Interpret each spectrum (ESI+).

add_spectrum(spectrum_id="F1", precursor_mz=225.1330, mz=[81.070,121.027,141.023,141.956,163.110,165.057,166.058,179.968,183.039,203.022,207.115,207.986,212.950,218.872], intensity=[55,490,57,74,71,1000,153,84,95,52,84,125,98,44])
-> Ion formula probably C12H18NO3+. The selected precursor is its M+1 isotope peak. Retention time: 1.3 min.

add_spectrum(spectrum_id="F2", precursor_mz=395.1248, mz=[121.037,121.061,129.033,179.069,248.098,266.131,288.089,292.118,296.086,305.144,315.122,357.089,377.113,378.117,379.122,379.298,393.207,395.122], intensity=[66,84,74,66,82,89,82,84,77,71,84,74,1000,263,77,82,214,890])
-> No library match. Formula candidates: C19H21F2N2O3S+ (69% of fragment height). Losses from the precursor: H2O to 377.113. Retention time: 2.7 min.

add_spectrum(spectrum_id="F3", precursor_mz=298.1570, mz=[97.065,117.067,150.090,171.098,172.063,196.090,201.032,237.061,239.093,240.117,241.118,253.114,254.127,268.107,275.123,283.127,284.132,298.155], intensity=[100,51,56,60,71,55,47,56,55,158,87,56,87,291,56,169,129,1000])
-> Ion formula C17H20N3O2+; adduct and structure open. A better scan would help confirm this. Retention time: 3.1 min.

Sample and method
Organism: Homo sapiens
Acquired on: maXis
Study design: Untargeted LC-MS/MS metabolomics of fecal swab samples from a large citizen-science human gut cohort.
Clinical group: unhealthy (not otherwise specified)
Extract: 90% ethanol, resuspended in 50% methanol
Material: feces
Project: AmericanGut3K dataset
Keywords: Fecal
Repository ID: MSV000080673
